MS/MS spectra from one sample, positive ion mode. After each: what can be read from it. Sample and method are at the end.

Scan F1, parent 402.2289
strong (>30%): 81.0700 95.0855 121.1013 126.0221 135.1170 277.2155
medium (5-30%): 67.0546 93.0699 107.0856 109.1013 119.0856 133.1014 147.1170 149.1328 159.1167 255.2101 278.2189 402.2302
Tentatively the lipid FA 18:3;O amide of taurine (C20H35NO5S, [M+H]+). Retention time: 291 s.
Peak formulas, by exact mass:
402.2302: precursor
277.2155: C18H29O2+
255.2101: C19H27+
159.1167: C12H15+
149.1328: C11H17+
147.1170: C11H15+
135.1170: C10H15+
133.1014: C10H13+
126.0221: C2H8NO3S+
121.1013: C9H13+
119.0856: C9H11+
109.1013: C8H13+
107.0856: C8H11+
95.0855: C7H11+
93.0699: C7H9+
81.0700: C6H9+
67.0546: C5H7+

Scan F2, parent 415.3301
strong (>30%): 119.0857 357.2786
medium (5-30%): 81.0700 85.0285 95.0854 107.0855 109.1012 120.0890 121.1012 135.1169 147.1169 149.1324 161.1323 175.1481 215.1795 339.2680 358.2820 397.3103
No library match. Candidate ion formulas, none certain: C26H43N2O2+ 0.19. Small ions: 161.1323 C12H17+, 149.1324 C11H17+, 147.1169 C11H15+, 135.1169 C10H15+, 121.1012 C9H13+, 119.0857 C9H11+, 109.1012 C8H13+, 107.0855 C8H11+, 95.0854 C7H11+, 85.0285 C4H5O2+, 81.0700 C6H9+. Retention time: 301 s.

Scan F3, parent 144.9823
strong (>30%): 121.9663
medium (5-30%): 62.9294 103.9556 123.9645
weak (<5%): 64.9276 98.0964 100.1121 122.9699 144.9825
Reads as inorganic or metal-containing ion. Retention time: 296 s.

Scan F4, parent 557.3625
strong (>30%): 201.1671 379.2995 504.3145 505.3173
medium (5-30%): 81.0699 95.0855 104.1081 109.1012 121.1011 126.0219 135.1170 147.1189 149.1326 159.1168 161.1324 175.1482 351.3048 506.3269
C29H53N2O6S+; most likely C29H49NO6S as [M+NH4]+. No structure assigned. Likely class: Steroids and steroid derivatives. Retention time: 279 s.
Peak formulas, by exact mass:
504.3145: C29H46NO4S+ (2 H2O + NH3 lost)
351.3048: C26H39+
201.1671: C12H25S+
175.1482: C13H19+
161.1324: C12H17+
159.1168: C12H15+
149.1326: C11H17+
135.1170: C10H15+
126.0219: C2H8NO3S+
121.1011: C9H13+
109.1012: C8H13+
95.0855: C7H11+
81.0699: C6H9+

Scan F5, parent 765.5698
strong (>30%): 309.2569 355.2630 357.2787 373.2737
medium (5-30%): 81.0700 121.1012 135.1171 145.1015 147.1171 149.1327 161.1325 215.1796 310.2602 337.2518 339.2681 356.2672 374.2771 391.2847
Tentative composition C48H77O7+. Retention time: 287 s.
Peak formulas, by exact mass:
391.2847: C24H39O4+
373.2737: C24H37O3+
357.2787: C24H37O2+
355.2630: C24H35O2+
339.2681: C24H35O+
337.2518: C24H33O+
309.2569: C23H33+
215.1796: C16H23+
161.1325: C12H17+
149.1327: C11H17+
147.1171: C11H15+
145.1015: C11H13+
135.1171: C10H15+
121.1012: C9H13+
81.0700: C6H9+

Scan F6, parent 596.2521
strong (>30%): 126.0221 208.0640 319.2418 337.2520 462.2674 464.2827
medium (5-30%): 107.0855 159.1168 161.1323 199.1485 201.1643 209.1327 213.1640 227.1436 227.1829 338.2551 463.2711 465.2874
Tentatively 3-Sulfocholyltaurine, CC(CCC(=O)NCCS(=O)(=O)O)C1CCC2C3C(O)CC4CC(OS(=O)(=O)O)CCC4(C)C3CC(O)C12C or a related isomer (C26H45NO10S2, [M+H]+). Likely class: Steroids and steroid derivatives. Retention time: 288 s.
Chance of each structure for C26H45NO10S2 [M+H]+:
3-Sulfocholyltaurine, CC(CCC(=O)NCCS(=O)(=O)O)C1CCC2C3C(O)CC4CC(OS(=O)(=O)O)CCC4(C)C3CC(O)C12C 18%
CC(CCC(=O)NCCS(=O)(=O)O)C1CCC2C3C(OS(=O)(=O)O)CC4CC(O)CCC4(C)C3CC(O)C12C 9%
CC(CCC(=O)NCCS(=O)(=O)O)C1CCC2C3C(OS(=O)(=O)O)C(O)C4CC(O)CCC4(C)C3CCC12C 5%
something else 68%
Peak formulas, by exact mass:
464.2827: C22H42NO9+
462.2674: C22H40NO9+
337.2520: C24H33O+
319.2418: C24H31+
227.1829: C14H27S+
227.1436: C16H19O+
213.1640: C16H21+
209.1327: C16H17+
208.0640: C7H14NO4S+
201.1643: C15H21+
199.1485: C15H19+
161.1323: C12H17+
159.1168: C12H15+
126.0221: C2H8NO3S+
107.0855: C8H11+

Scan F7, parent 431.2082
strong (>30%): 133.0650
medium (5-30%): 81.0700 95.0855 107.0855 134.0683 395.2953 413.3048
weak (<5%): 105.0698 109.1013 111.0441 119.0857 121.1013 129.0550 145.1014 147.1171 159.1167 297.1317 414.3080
Tentative composition C24H31O7+. This scan alone may not settle the call. Retention time: 281 s.
Peak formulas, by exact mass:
297.1317: C15H21O6+
159.1167: C12H15+
145.1014: C11H13+
133.0650: C9H9O+
129.0550: C6H9O3+
119.0857: C9H11+
109.1013: C8H13+
107.0855: C8H11+
105.0698: C8H9+
95.0855: C7H11+
81.0700: C6H9+

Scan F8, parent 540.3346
strong (>30%): 104.1070 161.1325 184.0735 201.1640 379.2993 504.3142
medium (5-30%): 81.0700 86.0964 95.0855 109.1012 121.1012 126.0220 135.1170 149.1324 159.1190 175.1482 215.1829 505.3174
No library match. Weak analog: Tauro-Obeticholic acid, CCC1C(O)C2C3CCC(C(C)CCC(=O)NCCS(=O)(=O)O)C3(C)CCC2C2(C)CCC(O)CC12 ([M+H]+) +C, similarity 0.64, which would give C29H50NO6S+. Candidate ion formulas, none certain: C29H50NO6S+ 0.48. Precursor loses 2 H2O to 504.3142. Small ions: 161.1325 C12H17+, 149.1324 C11H17+, 135.1170 C10H15+, 121.1012 C9H13+, 109.1012 C8H13+, 104.1070 C5H14NO+, 95.0855 C7H11+, 86.0964 C5H12N+, 81.0700 C6H9+. Possible markers: 104.1070 (choline). Retention time: 280 s.

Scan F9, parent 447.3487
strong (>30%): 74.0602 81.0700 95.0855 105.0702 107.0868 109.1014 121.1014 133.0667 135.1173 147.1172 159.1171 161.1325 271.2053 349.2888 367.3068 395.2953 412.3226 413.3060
Tentative composition C28H47O4+. Retention time: 286 s.
Peak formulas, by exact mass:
413.3060: C27H41O3+ (CH6O lost)
395.2953: C27H39O2+ (CH8O2 lost)
349.2888: C26H37+ (C2H10O4 lost)
271.2053: C19H27O+
161.1325: C12H17+
159.1171: C12H15+
147.1172: C11H15+
135.1173: C10H15+
121.1014: C9H13+
109.1014: C8H13+
105.0702: C8H9+
95.0855: C7H11+
81.0700: C6H9+

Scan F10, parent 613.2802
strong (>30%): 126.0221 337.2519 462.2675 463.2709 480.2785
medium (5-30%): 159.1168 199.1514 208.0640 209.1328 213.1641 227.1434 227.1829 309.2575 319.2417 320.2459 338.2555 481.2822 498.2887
Tentatively 3-Sulfocholyltaurine, CC(CCC(=O)NCCS(=O)(=O)O)C1CCC2C3C(O)CC4CC(OS(=O)(=O)O)CCC4(C)C3CC(O)C12C or a related isomer (C26H45NO10S2, [M+NH4]+). Likely class: Steroids and steroid derivatives. Retention time: 288 s.
Chance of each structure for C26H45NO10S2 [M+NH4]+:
3-Sulfocholyltaurine, CC(CCC(=O)NCCS(=O)(=O)O)C1CCC2C3C(O)CC4CC(OS(=O)(=O)O)CCC4(C)C3CC(O)C12C 28%
CC(CCC(=O)NCCS(=O)(=O)O)C1CCC2C3C(OS(=O)(=O)O)CC4CC(O)CCC4(C)C3CC(O)C12C 14%
CC(CCC(=O)NCCS(=O)(=O)O)C1CCC2C3C(O)CC4CC(O)CCC4(C)C3CC(OS(=O)(=O)O)C12C (in silico) 3%
something else 55%
Peak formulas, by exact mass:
462.2675: C22H40NO9+
309.2575: C23H33+
227.1829: C14H27S+
227.1434: C16H19O+
213.1641: C16H21+
208.0640: C7H14NO4S+
199.1514: C12H23S+
159.1168: C12H15+
126.0221: C2H8NO3S+

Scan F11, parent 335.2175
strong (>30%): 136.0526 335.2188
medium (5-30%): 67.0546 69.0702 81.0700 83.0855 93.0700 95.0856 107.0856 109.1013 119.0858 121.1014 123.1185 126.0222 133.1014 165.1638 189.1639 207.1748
Tentative composition C18H32NaO4+. This scan alone may not settle the call. Retention time: 285 s.
Peak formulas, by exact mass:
335.2188: precursor
207.1748: C14H23O+
189.1639: C14H21+
165.1638: C12H21+
136.0526: C8H8O2+•
133.1014: C10H13+
121.1014: C9H13+
119.0858: C9H11+
109.1013: C8H13+
107.0856: C8H11+
95.0856: C7H11+
93.0700: C7H9+
83.0855: C6H11+
81.0700: C6H9+
69.0702: C5H9+
67.0546: C5H7+

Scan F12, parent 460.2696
strong (>30%): 119.0856
medium (5-30%): 120.0889 135.0805
weak (<5%): 69.0338 107.0855 129.0547 136.0840 147.0653 281.1376 415.2114
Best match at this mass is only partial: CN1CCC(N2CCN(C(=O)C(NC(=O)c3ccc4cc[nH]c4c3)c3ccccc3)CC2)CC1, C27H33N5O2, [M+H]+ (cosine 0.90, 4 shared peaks). No confident formula. Small ions: 119.0856 C9H11+. Retention time: 294 s.

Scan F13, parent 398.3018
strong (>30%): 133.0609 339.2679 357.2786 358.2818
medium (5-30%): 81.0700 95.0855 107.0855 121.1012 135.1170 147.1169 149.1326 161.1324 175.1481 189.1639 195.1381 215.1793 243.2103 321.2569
Tentative composition C26H40NO2+. Retention time: 300 s.
Chance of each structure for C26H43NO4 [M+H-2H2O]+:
CC(=O)NC1CC2CC(O)CCC2(C)C2CCC3(C)C(C(C)CCC(=O)O)CCC3C12 10%
CC(=O)NC1CCC2(C)C(C1)CC(O)C1C2CCC2(C)C(C(C)CCC(=O)O)CCC12 (in silico) 7%
something else 83%
Peak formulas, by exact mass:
357.2786: C24H37O2+ (C2H3N lost)
339.2679: C24H35O+ (C2H5NO lost)
321.2569: C24H33+ (C2H7NO2 lost)
243.2103: C18H27+
215.1793: C16H23+
195.1381: C12H19O2+
189.1639: C14H21+
175.1481: C13H19+
161.1324: C12H17+
149.1326: C11H17+
147.1169: C11H15+
135.1170: C10H15+
121.1012: C9H13+
107.0855: C8H11+
95.0855: C7H11+
81.0700: C6H9+

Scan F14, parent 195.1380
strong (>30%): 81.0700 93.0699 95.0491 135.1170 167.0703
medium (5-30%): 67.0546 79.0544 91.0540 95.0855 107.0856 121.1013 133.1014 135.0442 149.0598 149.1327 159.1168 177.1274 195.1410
The ion is C12H19O2+. Retention time: 298 s.
Peak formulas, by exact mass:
177.1274: C12H17O+ (H2O lost)
159.1168: C12H15+ (2 H2O lost)
149.1327: C11H17+ (CH2O2 lost)
135.1170: C10H15+ (C2H4O2 lost)
133.1014: C10H13+ (C2H6O2 lost)
121.1013: C9H13+ (C3H6O2 lost)
107.0856: C8H11+ (C4H8O2 lost)
95.0855: C7H11+
95.0491: C6H7O+
93.0699: C7H9+
91.0540: C7H7+
81.0700: C6H9+
79.0544: C6H7+
67.0546: C5H7+

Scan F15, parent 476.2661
strong (>30%): 119.0857 135.0807 165.0911
medium (5-30%): 69.0338 69.0701 81.0701 93.0699 95.0855 107.0857 109.1013 120.0890 121.1013 123.1169 126.0220 149.0962 177.0912 205.1228
weak (<5%): 135.1171
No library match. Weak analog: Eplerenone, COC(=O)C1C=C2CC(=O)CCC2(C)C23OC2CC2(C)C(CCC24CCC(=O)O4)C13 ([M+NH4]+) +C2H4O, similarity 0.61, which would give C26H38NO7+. No confident formula. Small ions: 135.0807 C9H11O+, 123.1169 C9H15+, 121.1013 C9H13+, 119.0857 C9H11+, 109.1013 C8H13+, 107.0857 C8H11+, 95.0855 C7H11+, 93.0699 C7H9+, 81.0701 C6H9+, 69.0701 C5H9+, 69.0338 C4H5O+. Retention time: 296 s.

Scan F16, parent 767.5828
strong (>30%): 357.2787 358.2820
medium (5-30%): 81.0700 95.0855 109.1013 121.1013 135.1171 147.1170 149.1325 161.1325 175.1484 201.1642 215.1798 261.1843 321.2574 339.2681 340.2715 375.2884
Tentatively CC(CCC(=O)OC1CCC2(C)C(CCC3C2CC(O)C2(C)C(C(C)CCC(=O)O)CCC32)C1)C1CCC2C3CCC4CC(O)CCC4(C)C3CC(O)C12C or a related isomer (C48H78O7, [M+H]+). Likely class: Steroids and steroid derivatives. Retention time: 286 s.
Peak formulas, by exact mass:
375.2884: C24H39O3+
357.2787: C24H37O2+
339.2681: C24H35O+
321.2574: C24H33+
261.1843: C17H25O2+
215.1798: C16H23+
201.1642: C15H21+
175.1484: C13H19+
161.1325: C12H17+
149.1325: C11H17+
147.1170: C11H15+
135.1171: C10H15+
121.1013: C9H13+
109.1013: C8H13+
95.0855: C7H11+
81.0700: C6H9+

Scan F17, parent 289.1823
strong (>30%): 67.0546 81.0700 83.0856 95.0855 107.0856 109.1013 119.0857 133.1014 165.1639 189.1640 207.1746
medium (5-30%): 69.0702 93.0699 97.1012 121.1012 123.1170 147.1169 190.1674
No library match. Candidate ion formulas, none certain: C15H29O3S+ 0.28. Small ions: 165.1639 C12H21+, 123.1170 C9H15+, 109.1013 C8H13+, 97.1012 C7H13+, 95.0855 C7H11+, 83.0856 C6H11+, 81.0700 C6H9+, 69.0702 C5H9+, 67.0546 C5H7+. Retention time: 285 s.

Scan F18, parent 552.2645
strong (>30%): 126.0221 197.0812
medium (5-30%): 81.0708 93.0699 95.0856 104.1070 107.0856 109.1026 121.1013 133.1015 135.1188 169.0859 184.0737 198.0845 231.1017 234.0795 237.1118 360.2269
Tentative composition C24H42NO13+. This spectrum alone may not be enough to confirm it. Retention time: 297 s.
Peak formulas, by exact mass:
237.1118: C13H17O4+
231.1017: C14H15O3+
197.0812: C10H13O4+
184.0737: C9H12O4+•
169.0859: C9H13O3+
133.1015: C10H13+
121.1013: C9H13+
107.0856: C8H11+
95.0856: C7H11+
93.0699: C7H9+
81.0708: C6H9+

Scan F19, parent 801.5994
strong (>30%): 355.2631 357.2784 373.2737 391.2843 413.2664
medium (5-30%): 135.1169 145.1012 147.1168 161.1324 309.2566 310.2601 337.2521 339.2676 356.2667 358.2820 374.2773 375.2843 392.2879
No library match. No confident formula. Small ions: 161.1324 C12H17+, 147.1168 C11H15+, 145.1012 C11H13+, 135.1169 C10H15+. Retention time: 286 s.

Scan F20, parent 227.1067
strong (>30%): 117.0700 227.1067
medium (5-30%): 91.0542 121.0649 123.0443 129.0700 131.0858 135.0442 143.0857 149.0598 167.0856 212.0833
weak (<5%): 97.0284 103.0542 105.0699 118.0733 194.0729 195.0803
Tentatively Pinosylvin methyl ether, COc1cc(O)cc(C=Cc2ccccc2)c1 (C15H14O2, [M+H]+). Likely class: Stilbenes. Retention time: 294 s.
Chance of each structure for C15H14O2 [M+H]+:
Pinosylvin methyl ether, COc1cc(O)cc(C=Cc2ccccc2)c1 65%
C=C1C(OC)=CC(=O)C1C=Cc1ccccc1 4%
5-methoxy-2-[(E)-2-phenylethenyl]phenol, COc1ccc(C=Cc2ccccc2)c(O)c1 3%
something else 28%
Peak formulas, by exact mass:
227.1067: precursor
212.0833: C14H12O2+•
195.0803: C14H11O+ (CH4O lost)
194.0729: C14H10O+•
167.0856: C13H11+ (C2H4O2 lost)
149.0598: C9H9O2+ (C6H6 lost)
143.0857: C11H11+ (C4H4O2 lost)
135.0442: C8H7O2+ (C7H8 lost)
131.0858: C10H11+ (C5H4O2 lost)
129.0700: C10H9+ (C5H6O2 lost)
123.0443: C7H7O2+
121.0649: C8H9O+
117.0700: C9H9+
105.0699: C8H9+
103.0542: C8H7+
97.0284: C5H5O2+
91.0542: C7H7+

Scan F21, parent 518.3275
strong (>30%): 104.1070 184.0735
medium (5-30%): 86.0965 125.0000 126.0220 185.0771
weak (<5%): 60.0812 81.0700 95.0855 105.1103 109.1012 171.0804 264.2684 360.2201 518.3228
C26H49NO7P+; most likely C26H48NO7P as [M+H]+. No structure assigned. Likely class: Glycerophospholipids. Retention time: 298 s.
Peak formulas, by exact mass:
518.3228: precursor
184.0735: C5H15NO4P+
125.0000: C2H6O4P+
104.1070: C5H14NO+
86.0965: C5H12N+

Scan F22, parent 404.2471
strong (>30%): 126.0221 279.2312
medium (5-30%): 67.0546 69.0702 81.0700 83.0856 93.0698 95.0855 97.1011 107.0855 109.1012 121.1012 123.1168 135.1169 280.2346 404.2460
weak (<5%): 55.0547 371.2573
Tentatively the lipid FA 18:2;O amide of taurine (C20H37NO5S, [M+H]+). Retention time: 297 s.
Peak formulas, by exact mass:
404.2460: precursor
279.2312: C18H31O2+
135.1169: C10H15+
126.0221: C2H8NO3S+
123.1168: C9H15+
121.1012: C9H13+
109.1012: C8H13+
107.0855: C8H11+
97.1011: C7H13+
95.0855: C7H11+
93.0698: C7H9+
83.0856: C6H11+
81.0700: C6H9+
69.0702: C5H9+
67.0546: C5H7+
55.0547: C4H7+

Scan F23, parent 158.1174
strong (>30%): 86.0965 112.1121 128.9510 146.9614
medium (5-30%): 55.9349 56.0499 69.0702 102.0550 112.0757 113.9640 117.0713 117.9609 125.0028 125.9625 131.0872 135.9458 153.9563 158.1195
C8H16NO2+; most likely C8H15NO2 as [M+H]+. No structure assigned. Retention time: 285 s.
Peak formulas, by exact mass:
158.1195: precursor
112.1121: C7H14N+ (CH2O2 lost)
112.0757: C6H10NO+ (C2H6O lost)
102.0550: C4H8NO2+ (C4H8 lost)
86.0965: C5H12N+ (C3H4O2 lost)
69.0702: C5H9+ (C3H7NO2 lost)
56.0499: C3H6N+

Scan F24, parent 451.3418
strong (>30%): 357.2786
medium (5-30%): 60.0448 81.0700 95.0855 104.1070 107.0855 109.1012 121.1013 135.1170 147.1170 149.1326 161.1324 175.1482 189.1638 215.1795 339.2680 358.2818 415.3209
Tentatively CC(CCC(=O)OCCCO)C1CCC2C3C(O)CC4CC(O)CCC4(C)C3CCC12C or a related isomer (C27H46O5, [M+H]+). Retention time: 298 s.
Peak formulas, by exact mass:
415.3209: C27H43O3+ (2 H2O lost)
357.2786: C24H37O2+ (C3H10O3 lost)
339.2680: C24H35O+
215.1795: C16H23+
189.1638: C14H21+
175.1482: C13H19+
161.1324: C12H17+
149.1326: C11H17+
147.1170: C11H15+
135.1170: C10H15+
121.1013: C9H13+
109.1012: C8H13+
107.0855: C8H11+
95.0855: C7H11+
81.0700: C6H9+

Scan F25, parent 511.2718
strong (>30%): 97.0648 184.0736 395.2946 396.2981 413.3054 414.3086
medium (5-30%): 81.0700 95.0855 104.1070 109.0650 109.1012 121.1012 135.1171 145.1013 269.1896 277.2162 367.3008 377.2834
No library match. No confident formula. Small ions: 145.1013 C11H13+, 135.1171 C10H15+, 121.1012 C9H13+, 109.1012 C8H13+, 109.0650 C7H9O+, 104.1070 C5H14NO+, 95.0855 C7H11+, 81.0700 C6H9+. Possible markers: 104.1070 (choline). Retention time: 293 s.

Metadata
Source: Mus musculus
MS platform: Q-Exactive
Preparation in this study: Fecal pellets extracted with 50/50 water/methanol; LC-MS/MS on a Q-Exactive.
Material: feces
Dose: 4 weeks
Treatment: intermittent hypoxia (IHH)
Medium: high-fat diet
Genotype: LDLR knockout
Setting: In chamber
Cage: 10
Time: collection 4
Extract: 50/50 water/methanol
Latitude and longitude as deposited: 32.84 N, 117.26 W
Dataset: Mouse Fecal Metabolites
Tags: Mouse, Fecal, Feces
